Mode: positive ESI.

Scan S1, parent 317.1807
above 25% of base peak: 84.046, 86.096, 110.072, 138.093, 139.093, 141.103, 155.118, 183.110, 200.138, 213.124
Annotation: Tentative composition C13H25N4O5+. This spectrum alone may not be enough to confirm it. Confidence 0.65. Elutes at 1.7 min.
Peak assignments: 86.096: C5H12N+ | 110.072: C5H8N3+ | 141.103: C7H13N2O+ | 155.118: C8H15N2O+ | 200.138: C9H18N3O2+ | 213.124: C10H17N2O3+

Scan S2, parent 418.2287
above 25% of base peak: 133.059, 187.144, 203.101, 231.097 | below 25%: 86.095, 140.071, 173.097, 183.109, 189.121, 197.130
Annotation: By mass alone: 140.071 C7H10NO2+. Elutes at 1.6 min.

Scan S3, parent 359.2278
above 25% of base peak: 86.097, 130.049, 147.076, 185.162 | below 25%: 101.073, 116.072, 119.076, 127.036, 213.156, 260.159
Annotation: Tentative composition C16H31N4O5+. Confidence 0.79. Elutes at 1.6 min.
Peak assignments: 86.097: C5H12N+ | 130.049: C5H8NO3+ | 147.076: C5H11N2O3+
Chance of each structure for C16H30N4O5 [M+H]+: 0.15 Leu-Val-Gln, CC(C)CC(N)C(=O)NC(C(=O)NC(CCC(N)=O)C(=O)O)C(C)C | 0.13 Val-Ile-Gln, CCC(C)C(NC(=O)C(N)C(C)C)C(=O)NC(CCC(N)=O)C(=O)O | 0.11 Val-Leu-Gln, CC(C)CC(NC(=O)C(N)C(C)C)C(=O)NC(CCC(N)=O)C(=O)O | 0.06 Ile-Val-Gln, CCC(C)C(N)C(=O)NC(C(=O)NC(CCC(N)=O)C(=O)O)C(C)C | 0.55 something else

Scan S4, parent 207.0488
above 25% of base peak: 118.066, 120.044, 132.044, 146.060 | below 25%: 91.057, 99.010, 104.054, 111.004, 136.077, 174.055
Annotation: Not annotated. Elutes at 1.0 min.

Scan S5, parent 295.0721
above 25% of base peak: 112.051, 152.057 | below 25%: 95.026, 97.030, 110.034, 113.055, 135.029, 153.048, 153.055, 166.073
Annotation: By mass alone: 153.055 C8H9O3+, 110.034 C4H4N3O+. Elutes at 1.8 min.

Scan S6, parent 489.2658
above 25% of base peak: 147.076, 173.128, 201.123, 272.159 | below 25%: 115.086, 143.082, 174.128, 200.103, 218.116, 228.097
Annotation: By mass alone: 174.128 C12H16N+, 147.076 C5H11N2O3+, 143.082 C6H11N2O2+, 115.086 C5H11N2O+. Elutes at 2.2 min.

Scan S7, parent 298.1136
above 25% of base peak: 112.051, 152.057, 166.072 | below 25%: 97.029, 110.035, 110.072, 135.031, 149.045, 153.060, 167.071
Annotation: Tentative composition C11H16N5O5+. Confidence 0.88. Elutes at 1.8 min.
Peak assignments: 97.029: C5H5O2+ | 110.035: C4H4N3O+ | 110.072: C5H8N3+ | 112.051: C4H6N3O+ | 135.031: C5H3N4O+ | 149.045: C5H9O5+ | 152.057: C5H6N5O+ | 166.072: C6H8N5O+

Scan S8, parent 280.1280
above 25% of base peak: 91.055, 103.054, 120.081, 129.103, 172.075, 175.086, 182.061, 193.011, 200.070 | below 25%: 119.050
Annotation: Tentatively asparaginyl-phenylalanine, NC(=O)CC(N)C(=O)NC(Cc1ccccc1)C(=O)O or a related isomer (C13H17N3O4, [M+H]+). Likely class: Carboxylic acids and derivatives. Confidence 0.50. Elutes at 2.2 min.
Peak assignments: 91.055: C7H7+ | 103.054: C8H7+ | 172.075: C11H10NO+ | 175.086: C10H11N2O+ | 182.061: C12H8NO+ (loss of CH10N2O3) | 200.070: C12H10NO2+ (loss of CH8N2O2)
Chance of each structure for C13H17N3O4 [M+H]+: 0.50 asparaginyl-phenylalanine, NC(=O)CC(N)C(=O)NC(Cc1ccccc1)C(=O)O | 0.50 something else

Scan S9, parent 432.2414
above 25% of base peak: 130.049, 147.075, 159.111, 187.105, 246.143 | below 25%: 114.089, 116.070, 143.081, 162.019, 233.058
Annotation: By mass alone: 143.081 C6H11N2O2+, 116.070 C5H10NO2+. Elutes at 2.0 min.

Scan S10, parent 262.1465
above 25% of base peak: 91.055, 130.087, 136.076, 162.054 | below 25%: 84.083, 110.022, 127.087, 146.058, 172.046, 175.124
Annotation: By mass alone: 130.087 C6H12NO2+, 91.055 C7H7+. Formula candidates: C12H24NO3S+ (44% of fragment height). Elutes at 1.3 min.

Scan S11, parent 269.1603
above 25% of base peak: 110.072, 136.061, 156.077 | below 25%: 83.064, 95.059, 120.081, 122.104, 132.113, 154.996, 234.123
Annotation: Mass differences fit H2O + NH3 to 234.123. By mass alone: 132.113 C5H14N3O+. Elutes at 1.8 min.

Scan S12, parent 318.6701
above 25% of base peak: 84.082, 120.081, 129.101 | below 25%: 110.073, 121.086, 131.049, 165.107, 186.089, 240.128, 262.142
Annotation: Not annotated. Elutes at 2.2 min.

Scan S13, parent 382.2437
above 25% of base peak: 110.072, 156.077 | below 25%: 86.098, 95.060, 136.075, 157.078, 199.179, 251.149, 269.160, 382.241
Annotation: Tentatively CCC(C)C(NC(=O)C(N)CC(C)C)C(=O)NC(Cc1cnc[nH]1)C(=O)O or a related isomer (C18H31N5O4, [M+H]+). Confidence 0.52. Elutes at 2.3 min.
Peak assignments: 110.072: C5H8N3+ | 136.075: C8H10NO+ | 156.077: C6H10N3O2+ | 251.149: C12H19N4O2+ | 269.160: C12H21N4O3+ | 382.241: C18H32N5O4+ (precursor)

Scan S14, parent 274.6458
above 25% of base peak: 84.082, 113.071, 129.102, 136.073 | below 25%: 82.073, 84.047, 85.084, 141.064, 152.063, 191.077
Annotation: Unassigned. Elutes at 2.1 min.

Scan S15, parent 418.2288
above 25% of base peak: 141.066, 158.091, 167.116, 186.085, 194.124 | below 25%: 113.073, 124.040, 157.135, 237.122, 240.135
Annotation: By mass alone: 141.066 C6H9N2O2+, 124.040 C6H6NO2+. Elutes at 2.3 min.

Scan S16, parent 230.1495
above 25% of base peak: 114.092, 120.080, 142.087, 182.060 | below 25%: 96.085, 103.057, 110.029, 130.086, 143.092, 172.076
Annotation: By mass alone: 142.087 C7H12NO2+, 114.092 C6H12NO+. Elutes at 0.8 min.

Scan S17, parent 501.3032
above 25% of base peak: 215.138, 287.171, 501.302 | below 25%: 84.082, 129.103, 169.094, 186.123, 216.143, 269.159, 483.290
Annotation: Ion C22H41N6O7+, likely [M+H]+ of C22H40N6O7; structure open. This scan alone may not settle the call. Confidence 0.70. Elutes at 1.7 min.
Peak assignments: 215.138: C10H19N2O3+ | 269.159: C11H25O7+ | 287.171: C12H23N4O4+ | 483.290: C22H39N6O6+ (loss of H2O) | 501.302: C22H41N6O7+ (precursor)

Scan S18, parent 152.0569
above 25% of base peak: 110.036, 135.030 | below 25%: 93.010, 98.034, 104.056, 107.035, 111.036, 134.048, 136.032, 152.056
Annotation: Ion formula C5H6N5O+; adduct and structure open. This scan alone may not settle the call. Confidence 0.94. Elutes at 1.0 min.
Peak assignments: 107.035: C4H3N4+ (loss of CH3NO) | 135.030: C5H3N4O+ (loss of NH3) | 152.056: C5H6N5O+ (precursor)

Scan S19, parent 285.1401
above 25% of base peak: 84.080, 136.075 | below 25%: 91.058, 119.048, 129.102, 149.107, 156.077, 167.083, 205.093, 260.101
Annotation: By mass alone: 149.107 C9H13N2+, 84.080 C5H10N+. Elutes at 2.1 min.

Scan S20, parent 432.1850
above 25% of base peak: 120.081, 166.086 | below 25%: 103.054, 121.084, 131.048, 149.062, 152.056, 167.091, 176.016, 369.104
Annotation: By mass alone: 103.054 C8H7+. Elutes at 1.1 min.

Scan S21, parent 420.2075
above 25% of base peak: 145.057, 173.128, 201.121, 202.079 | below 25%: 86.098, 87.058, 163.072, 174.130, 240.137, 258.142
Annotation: Tentative composition C16H30N5O8+. Confidence 0.53. Elutes at 1.4 min.
Peak assignments: 163.072: C5H11N2O4+ | 173.128: C8H17N2O2+

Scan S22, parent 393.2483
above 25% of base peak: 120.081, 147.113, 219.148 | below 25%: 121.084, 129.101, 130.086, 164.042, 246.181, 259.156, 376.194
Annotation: Tentatively phenylalanylvalyllysine, CC(C)C(NC(=O)C(N)Cc1ccccc1)C(=O)NC(CCCCN)C(=O)O or a related isomer (C20H32N4O4, [M+H]+). Confidence 0.60. Elutes at 1.6 min.
Peak assignments: 130.086: C6H12NO2+ | 147.113: C6H15N2O2+ | 246.181: C11H24N3O3+ | 259.156: C14H19N4O+
Chance of each structure for C20H32N4O4 [M+H]+: 0.60 phenylalanylvalyllysine, CC(C)C(NC(=O)C(N)Cc1ccccc1)C(=O)NC(CCCCN)C(=O)O | 0.40 something else

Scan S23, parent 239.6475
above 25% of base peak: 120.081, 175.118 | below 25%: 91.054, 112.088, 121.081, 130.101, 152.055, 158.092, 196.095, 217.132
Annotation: Unassigned. Elutes at 0.7 min.

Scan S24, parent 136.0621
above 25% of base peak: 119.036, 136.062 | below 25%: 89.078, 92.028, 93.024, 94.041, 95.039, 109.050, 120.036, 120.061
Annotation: Ion formula C5H6N5+; adduct and structure open. This scan alone may not settle the call. Confidence 0.96. Elutes at 0.8 min.
Peak assignments: 94.041: C4H4N3+ (loss of CH2N2) | 119.036: C5H3N4+ (loss of NH3) | 136.062: C5H6N5+ (precursor)

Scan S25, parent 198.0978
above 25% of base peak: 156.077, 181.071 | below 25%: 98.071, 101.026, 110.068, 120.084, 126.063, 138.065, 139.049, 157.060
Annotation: Ion C7H12N5O2+, likely [M+H]+ of C7H11N5O2; structure open. This scan alone may not settle the call. Confidence 0.79. Elutes at 0.8 min.
Peak assignments: 98.071: C4H8N3+ | 138.065: C6H8N3O+ (loss of CH4N2O) | 139.049: C6H7N2O2+ (loss of CH5N3) | 156.077: C6H10N3O2+ (loss of CH2N2)
Chance of each structure for C7H11N5O2 [M+H]+: 0.28 Cn1c(CO)cnc(NC(=N)N)c1=O | 0.72 something else

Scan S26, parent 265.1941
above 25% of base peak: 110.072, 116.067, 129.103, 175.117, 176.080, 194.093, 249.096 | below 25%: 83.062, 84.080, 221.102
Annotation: No confident match or formula. Elutes at 2.2 min.

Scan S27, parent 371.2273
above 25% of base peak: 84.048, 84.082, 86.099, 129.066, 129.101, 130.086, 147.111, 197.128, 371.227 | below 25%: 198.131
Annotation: By mass alone: 130.086 C6H12NO2+, 129.066 C5H9N2O2+. Elutes at 2.4 min.

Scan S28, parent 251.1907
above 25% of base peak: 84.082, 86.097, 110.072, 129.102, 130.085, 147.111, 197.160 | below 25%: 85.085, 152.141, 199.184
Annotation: Mass differences fit 3 H2O to 197.160. By mass alone: 86.097 C5H12N+. Elutes at 1.6 min.

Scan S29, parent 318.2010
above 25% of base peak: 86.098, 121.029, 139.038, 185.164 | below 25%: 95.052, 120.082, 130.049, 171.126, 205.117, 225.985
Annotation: Tentative composition C14H28N3O5+. This spectrum alone may not be enough to confirm it. Confidence 0.57. Elutes at 1.5 min.
Peak assignments: 121.029: C7H5O2+ | 139.038: C7H7O3+ | 185.164: C10H21N2O+ | 205.117: C8H17N2O4+

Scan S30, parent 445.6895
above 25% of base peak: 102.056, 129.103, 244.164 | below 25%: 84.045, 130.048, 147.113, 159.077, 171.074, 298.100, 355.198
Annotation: By mass alone: 147.113 C6H15N2O2+. Elutes at 1.7 min.

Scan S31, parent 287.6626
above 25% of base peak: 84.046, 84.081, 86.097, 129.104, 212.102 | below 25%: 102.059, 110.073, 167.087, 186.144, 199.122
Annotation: By mass alone: 86.097 C5H12N+, 84.081 C5H10N+. Elutes at 1.8 min.

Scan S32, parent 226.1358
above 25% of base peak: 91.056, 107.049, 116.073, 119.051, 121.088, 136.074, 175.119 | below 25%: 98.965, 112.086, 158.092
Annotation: No confident match or formula. Elutes at 2.2 min.

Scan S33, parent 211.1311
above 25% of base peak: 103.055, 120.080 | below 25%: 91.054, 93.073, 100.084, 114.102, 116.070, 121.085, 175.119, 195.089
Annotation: By mass alone: 114.102 C5H12N3+, 91.054 C7H7+. Elutes at 2.1 min.

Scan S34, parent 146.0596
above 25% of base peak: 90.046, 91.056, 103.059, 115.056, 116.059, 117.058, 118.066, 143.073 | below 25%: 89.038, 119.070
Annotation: Ion formula C9H8NO+; adduct and structure open. This scan alone may not settle the call. Elutes at 2.4 min.

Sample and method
Sample origin: Solanum tuberosum
Acquired on: maXis Impact
Preparation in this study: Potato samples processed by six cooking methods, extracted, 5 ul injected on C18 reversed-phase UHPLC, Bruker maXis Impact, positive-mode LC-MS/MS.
Flesh color: Red
Treatment: Baked
Method: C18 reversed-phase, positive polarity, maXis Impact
Material: potato tuber
Strain: All Red
Dataset: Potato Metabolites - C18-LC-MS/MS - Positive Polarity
